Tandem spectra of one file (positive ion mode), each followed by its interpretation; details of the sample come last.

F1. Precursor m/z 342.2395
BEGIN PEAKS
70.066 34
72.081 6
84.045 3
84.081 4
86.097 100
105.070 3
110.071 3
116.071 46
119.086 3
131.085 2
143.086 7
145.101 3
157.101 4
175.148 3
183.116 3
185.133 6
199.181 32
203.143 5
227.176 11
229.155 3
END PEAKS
[M+H]+ of C17H31N3O4; a weak lead is Ile-Ile-Pro, CCC(C)C(N)C(=O)NC(C(=O)N1CCCC1C(=O)O)C(C)CC or something close to it. Class: Carboxylic acids and derivatives. Confidence 0.52. Elutes at 468 s.
Peak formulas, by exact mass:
  227.176 C12H23N2O2+
  203.143 C14H19O+
  199.181 C11H23N2O+
  185.133 C14H17+
  157.101 C12H13+
  143.086 C11H11+
  116.071 C5H10NO2+
  86.097 C5H12N+
  84.081 C5H10N+
  72.081 C4H10N+
  70.066 C4H8N+
Structure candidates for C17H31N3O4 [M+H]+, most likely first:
  0.25 Ile-Ile-Pro, CCC(C)C(N)C(=O)NC(C(=O)N1CCCC1C(=O)O)C(C)CC
  0.08 Ile-Leu-Pro, CCC(C)C(N)C(=O)NC(CC(C)C)C(=O)N1CCCC1C(=O)O
  0.05 Leu-Ile-Pro, CCC(C)C(NC(=O)C(N)CC(C)C)C(=O)N1CCCC1C(=O)O
  0.05 Leu-Leu-Pro, CC(C)CC(N)C(=O)NC(CC(C)C)C(=O)N1CCCC1C(=O)O
  0.57 something else

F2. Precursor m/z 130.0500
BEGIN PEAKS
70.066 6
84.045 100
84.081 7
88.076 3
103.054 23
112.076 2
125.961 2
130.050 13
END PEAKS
Ion C5H8NO3+, likely [M+H]+ of C5H7NO3; structure open. Class: Carboxylic acids and derivatives. Confidence 0.82. Elutes at 210 s.
Peak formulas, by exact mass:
  130.050 C5H8NO3+ (precursor)
  84.045 C4H6NO+
Structure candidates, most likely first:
  0.34 Pyroglutamic acid, O=C1CCC(C(=O)O)N1 as [M+H]+
  0.09 glutamic acid, NC(CCC(=O)O)C(=O)O as [M+H-H2O]+
  0.57 something else

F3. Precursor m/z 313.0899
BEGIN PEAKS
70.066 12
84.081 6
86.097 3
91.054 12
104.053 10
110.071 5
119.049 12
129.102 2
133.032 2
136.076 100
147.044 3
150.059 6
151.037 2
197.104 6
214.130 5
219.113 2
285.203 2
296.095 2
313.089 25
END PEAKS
Small ions: 136.076 C8H10NO+, 91.054 C7H7+, 84.081 C5H10N+, 70.066 C4H8N+. Often a marker: 136.076 (tyrosine immonium); isomers are possible. No formula scored well. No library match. Elutes at 436 s.

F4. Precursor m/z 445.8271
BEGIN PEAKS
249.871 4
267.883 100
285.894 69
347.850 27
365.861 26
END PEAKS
Likely inorganic or metal-containing ion. Confidence 0.80. Elutes at 220 s.

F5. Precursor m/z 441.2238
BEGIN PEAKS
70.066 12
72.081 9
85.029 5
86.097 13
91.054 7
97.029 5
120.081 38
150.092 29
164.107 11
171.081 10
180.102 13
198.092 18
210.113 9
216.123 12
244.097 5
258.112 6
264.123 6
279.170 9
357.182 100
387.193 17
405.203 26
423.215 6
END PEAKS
Ion C21H33N2O8+, likely [M+H]+ of C21H32N2O8; structure open. Confidence 0.77. Elutes at 485 s.
Peak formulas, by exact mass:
  423.215 C21H31N2O7+
  405.203 C21H29N2O6+
  387.193 C21H27N2O5+
  357.182 C20H25N2O4+
  279.170 C15H23N2O3+
  264.123 C14H18NO4+
  216.123 C10H18NO4+
  210.113 C11H16NO3+
  198.092 C13H12NO+
  180.102 C10H14NO2+
  171.081 C12H11O+
  164.107 C10H14NO+
  150.092 C9H12NO+
  120.081 C8H10N+
  97.029 C5H5O2+
  91.054 C7H7+
  86.097 C5H12N+
  85.029 C4H5O2+
  72.081 C4H10N+
  70.066 C4H8N+
Structure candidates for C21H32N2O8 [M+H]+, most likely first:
  0.11 COC(=O)C(Cc1ccccc1)NC(=O)C(NCC(=O)C(O)C(O)C(O)CO)C(C)C (in silico)
  0.06 COC(=O)C(Cc1ccccc1)NC(=O)C(NCC1(O)OCC(O)C(O)C1O)C(C)C (in silico)
  0.83 something else

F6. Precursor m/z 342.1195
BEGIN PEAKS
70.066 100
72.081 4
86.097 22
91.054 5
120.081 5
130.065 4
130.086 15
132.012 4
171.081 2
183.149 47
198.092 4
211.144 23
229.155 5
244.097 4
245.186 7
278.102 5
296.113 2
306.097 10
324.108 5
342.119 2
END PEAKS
Ion C15H20NO8+, likely [M+H]+ of C15H19NO8; structure open. Confidence 0.85. Elutes at 487 s.
Peak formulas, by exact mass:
  342.119 C15H20NO8+ (precursor)
  324.108 C15H18NO7+
  306.097 C15H16NO6+
  278.102 C14H16NO5+
  130.086 C6H12NO2+
  130.065 C9H8N+
  120.081 C8H10N+
  91.054 C7H7+
  86.097 C5H12N+
  70.066 C4H8N+
Structure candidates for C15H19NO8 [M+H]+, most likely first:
  0.17 O=C(O)C(Cc1ccccc1)NC(=O)C1OC(O)C(O)C(O)C1O (in silico)
  0.04 O=C(O)C(Cc1ccccc1)NCC(=O)C(O)C(O)C(O)C(=O)O
  0.79 something else

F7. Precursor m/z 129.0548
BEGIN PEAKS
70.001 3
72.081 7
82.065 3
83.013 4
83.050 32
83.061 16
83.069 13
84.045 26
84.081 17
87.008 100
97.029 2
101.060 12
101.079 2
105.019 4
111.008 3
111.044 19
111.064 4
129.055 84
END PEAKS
Neutral losses: H2O to 111.044, CO to 101.060, C3H6 to 87.008, CH2O2 to 83.050. Small ions: 111.044 C6H7O2+, 101.060 C5H9O2+, 87.008 C3H3O3+, 84.045 C4H6NO+, 83.061 C4H7N2+, 83.050 C5H7O+. Often a marker: 84.045 (glutamate or glutamine fragment); isomers are possible. No formula scored well. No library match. Elutes at 312 s.

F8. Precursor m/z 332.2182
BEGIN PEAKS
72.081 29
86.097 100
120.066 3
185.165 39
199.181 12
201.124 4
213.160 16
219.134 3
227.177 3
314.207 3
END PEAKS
Ion C15H30N3O5+, likely [M+H]+ of C15H29N3O5; structure open. Class: Polypeptides. Confidence 0.99. Elutes at 405 s.
Peak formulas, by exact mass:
  213.160 C11H21N2O2+
  199.181 C11H23N2O+
  185.165 C10H21N2O+
  86.097 C5H12N+
  72.081 C4H10N+
Structure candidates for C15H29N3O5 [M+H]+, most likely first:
  0.09 Ile-Ile-Ser, CCC(C)C(N)C(=O)NC(C(=O)NC(CO)C(=O)O)C(C)CC
  0.08 Ile-Leu-Ser, CCC(C)C(N)C(=O)NC(CC(C)C)C(=O)NC(CO)C(=O)O
  0.07 Leu-Ile-Ser, CCC(C)C(NC(=O)C(N)CC(C)C)C(=O)NC(CO)C(=O)O
  0.05 Leu-Leu-Ser, CC(C)CC(N)C(=O)NC(CC(C)C)C(=O)NC(CO)C(=O)O
  0.71 something else

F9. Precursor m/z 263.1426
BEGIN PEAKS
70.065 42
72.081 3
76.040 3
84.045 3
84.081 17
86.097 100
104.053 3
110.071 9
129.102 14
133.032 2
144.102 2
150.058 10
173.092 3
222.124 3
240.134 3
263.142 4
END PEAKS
Ion C11H23N2O3S+, likely [M+H]+ of C11H22N2O3S; structure open. Class: Carboxylic acids and derivatives. Confidence 0.91. Elutes at 440 s.
Peak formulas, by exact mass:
  263.142 C11H23N2O3S+ (precursor)
  150.058 C5H12NO2S+
  129.102 C6H13N2O+
  86.097 C5H12N+
  84.081 C5H10N+
  70.065 C4H8N+
Structure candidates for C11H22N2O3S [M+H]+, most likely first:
  0.17 Leu-met, CSCCC(NC(=O)C(N)CC(C)C)C(=O)O
  0.07 H-Ile-Met-OH, CCC(C)C(N)C(=O)NC(CCSC)C(=O)O
  0.76 something else

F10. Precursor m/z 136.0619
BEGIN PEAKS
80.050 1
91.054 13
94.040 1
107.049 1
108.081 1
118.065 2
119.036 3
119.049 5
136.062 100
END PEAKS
The ion is C5H6N5+. Elutes at 457 s.

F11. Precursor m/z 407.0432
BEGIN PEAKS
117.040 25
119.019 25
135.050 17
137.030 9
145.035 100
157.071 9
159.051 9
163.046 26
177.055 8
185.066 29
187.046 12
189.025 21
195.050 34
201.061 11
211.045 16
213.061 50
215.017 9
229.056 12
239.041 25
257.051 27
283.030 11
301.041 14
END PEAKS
The ion is C12H16NaO14+. Class: Carboxylic acids and derivatives. Another ion of the same compound would help confirm this. Confidence 0.98. Elutes at 269 s.
Peak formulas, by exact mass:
  301.041 C8H13O12+
  283.030 C8H11O11+
  257.051 C7H13O10+
  239.041 C7H11O9+
  229.056 C6H13O9+
  215.017 C6H8NaO7+
  213.061 C6H13O8+
  211.045 C6H11O8+
  201.061 C5H13O8+
  195.050 C6H11O7+
  189.025 C3H9O9+
  187.046 C4H11O8+
  185.066 C5H13O7+
  177.055 C10H9O3+

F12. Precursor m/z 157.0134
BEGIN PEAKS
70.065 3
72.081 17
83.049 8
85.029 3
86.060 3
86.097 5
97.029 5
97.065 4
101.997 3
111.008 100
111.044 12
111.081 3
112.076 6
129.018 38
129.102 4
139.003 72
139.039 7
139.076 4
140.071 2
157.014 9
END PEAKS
Ion C6H5O5+, likely [M+H]+ of C6H4O5; structure open. A better scan would help confirm this. Confidence 0.71. Elutes at 324 s.
Peak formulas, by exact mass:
  157.014 C6H5O5+ (precursor)
  129.018 C5H5O4+
  111.008 C5H3O3+
Structure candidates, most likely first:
  0.10 Aconitic acid, O=C(O)C=C(CC(=O)O)C(=O)O as [M+H-H2O]+
  0.05 Citric acid, O=C(O)CC(O)(CC(=O)O)C(=O)O as [M+H-2H2O]+
  0.85 something else

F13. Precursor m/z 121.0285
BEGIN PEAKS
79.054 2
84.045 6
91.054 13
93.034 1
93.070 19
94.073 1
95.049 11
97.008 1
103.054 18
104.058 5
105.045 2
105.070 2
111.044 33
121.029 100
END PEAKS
The ion is C7H5O2+. Elutes at 181 s.

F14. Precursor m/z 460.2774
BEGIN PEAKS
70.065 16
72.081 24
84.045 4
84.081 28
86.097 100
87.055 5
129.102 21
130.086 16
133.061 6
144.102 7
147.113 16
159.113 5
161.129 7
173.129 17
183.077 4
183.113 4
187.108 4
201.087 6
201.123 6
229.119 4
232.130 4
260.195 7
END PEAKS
Ion C20H38N5O7+, likely [M+H]+ of C20H37N5O7; structure open. A better scan would help confirm this. Confidence 0.80. Elutes at 447 s.
Peak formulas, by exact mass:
  232.130 C9H18N3O4+
  229.119 C10H17N2O4+
  201.123 C9H17N2O3+
  201.087 C8H13N2O4+
  187.108 C8H15N2O3+
  183.113 C9H15N2O2+
  183.077 C8H11N2O3+
  173.129 C8H17N2O2+
  161.129 C7H17N2O2+
  159.113 C7H15N2O2+
  147.113 C6H15N2O2+
  144.102 C7H14NO2+
  133.061 C4H9N2O3+
  130.086 C6H12NO2+
  129.102 C6H13N2O+
  87.055 C3H7N2O+
  86.097 C5H12N+
  84.081 C5H10N+
  84.045 C4H6NO+
  72.081 C4H10N+
  70.065 C4H8N+

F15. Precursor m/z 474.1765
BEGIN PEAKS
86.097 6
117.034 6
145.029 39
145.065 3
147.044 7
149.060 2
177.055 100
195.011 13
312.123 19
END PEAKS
Ion C24H28NO9+, likely [M+H]+ of C24H27NO9; structure open. Confidence 0.80. Elutes at 488 s.
Peak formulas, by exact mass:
  312.123 C18H18NO4+
  177.055 C10H9O3+
  147.044 C9H7O2+
  145.029 C9H5O2+
  117.034 C8H5O+
  86.097 C5H12N+

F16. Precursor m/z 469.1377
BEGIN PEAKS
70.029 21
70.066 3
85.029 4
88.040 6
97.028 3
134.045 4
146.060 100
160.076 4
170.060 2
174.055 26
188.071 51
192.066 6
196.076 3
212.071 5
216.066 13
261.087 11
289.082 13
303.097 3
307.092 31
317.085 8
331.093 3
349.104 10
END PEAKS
Small ions: 88.040 C3H6NO2+, 70.029 C3H4NO+. No formula scored well. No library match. Elutes at 495 s.

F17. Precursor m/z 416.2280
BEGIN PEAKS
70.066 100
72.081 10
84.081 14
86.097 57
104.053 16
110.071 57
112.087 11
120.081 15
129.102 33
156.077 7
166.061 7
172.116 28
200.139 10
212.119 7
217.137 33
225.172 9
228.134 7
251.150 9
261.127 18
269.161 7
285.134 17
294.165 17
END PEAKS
The ion is C20H34NO8+. A better scan would help confirm this. Elutes at 471 s.

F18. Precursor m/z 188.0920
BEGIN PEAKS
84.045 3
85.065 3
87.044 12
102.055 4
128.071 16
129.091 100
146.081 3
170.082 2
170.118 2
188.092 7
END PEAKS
Ion C8H14NO4+, likely [M+H-H2O]+ of C8H15NO5; structure open. Class: Organooxygen compounds. A better scan would help confirm this. Confidence 0.76. Elutes at 385 s.
Peak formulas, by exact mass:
  188.092 C8H14NO4+ (precursor)
  129.091 C7H13O2+
  128.071 C6H10NO2+
  87.044 C4H7O2+
Structure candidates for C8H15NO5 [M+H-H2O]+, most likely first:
  0.09 3-acetamido-3,6-dideoxy-glucose, CC(=O)NC1C(O)C(C)OC(O)C1O
  0.08 2-(Acetylamino)-2,6-Dideoxy-Alpha-Galactopyranose, CC(=O)NC1C(O)OC(C)C(O)C1O
  0.83 something else

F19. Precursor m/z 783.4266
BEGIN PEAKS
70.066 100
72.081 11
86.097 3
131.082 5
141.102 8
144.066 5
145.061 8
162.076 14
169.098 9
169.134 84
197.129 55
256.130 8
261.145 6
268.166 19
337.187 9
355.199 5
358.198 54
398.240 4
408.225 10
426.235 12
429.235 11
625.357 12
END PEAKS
Ion C35H59N8O12+, likely [M+H]+ of C35H58N8O12; structure open. Class: Polypeptides. Confidence 0.89. Elutes at 476 s.
Peak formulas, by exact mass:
  268.166 C13H22N3O3+
  261.145 C11H21N2O5+
  256.130 C11H18N3O4+
  197.129 C10H17N2O2+
  169.134 C9H17N2O+
  169.098 C8H13N2O2+
  162.076 C6H12NO4+
  145.061 C5H9N2O3+
  144.066 C6H10NO3+
  141.102 C7H13N2O+
  131.082 C5H11N2O2+
  72.081 C4H10N+
  70.066 C4H8N+

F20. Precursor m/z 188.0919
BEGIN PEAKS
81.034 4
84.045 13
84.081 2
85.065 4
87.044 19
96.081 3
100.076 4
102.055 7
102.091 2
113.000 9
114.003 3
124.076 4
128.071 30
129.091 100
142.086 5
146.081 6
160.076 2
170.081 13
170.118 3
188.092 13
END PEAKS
The ion is C8H14NO4+. A better scan would help confirm this. Confidence 0.97. Elutes at 359 s.
Peak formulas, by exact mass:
  188.092 C8H14NO4+ (precursor)
  170.081 C8H12NO3+
  146.081 C6H12NO3+
  142.086 C7H12NO2+
  129.091 C7H13O2+
  128.071 C6H10NO2+
  102.055 C4H8NO2+
  87.044 C4H7O2+
  84.045 C4H6NO+

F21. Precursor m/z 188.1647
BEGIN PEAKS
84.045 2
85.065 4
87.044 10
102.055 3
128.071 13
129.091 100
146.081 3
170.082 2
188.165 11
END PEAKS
Ion C10H22NO2+, likely [M]+ of C10H22NO2; structure open. Class: Organonitrogen compounds. Confidence 0.89. Elutes at 385 s.
Peak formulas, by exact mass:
  188.165 C10H22NO2+ (precursor)
  129.091 C7H13O2+
  87.044 C4H7O2+
  85.065 C5H9O+

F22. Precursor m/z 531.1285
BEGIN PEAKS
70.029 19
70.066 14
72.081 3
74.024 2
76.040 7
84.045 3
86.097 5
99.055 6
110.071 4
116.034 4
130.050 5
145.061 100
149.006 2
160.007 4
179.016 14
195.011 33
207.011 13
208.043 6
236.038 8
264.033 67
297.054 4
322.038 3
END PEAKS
Small ions: 145.061 C5H9N2O3+, 130.050 C5H8NO3+, 99.055 C4H7N2O+, 86.097 C5H12N+, 76.040 C2H6NO2+, 70.066 C4H8N+, 70.029 C3H4NO+. Tentative formulas, best first: C21H27N2O12S+, score 0.13. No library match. Elutes at 459 s.

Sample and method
Sample origin: Solanum lycopersicum
Instrument: Q Exactive
Material: Endocarp
Extract: methanol-water (1:1)
Method: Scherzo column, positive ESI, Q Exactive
Study: Tomato Endophyte Positive Mode
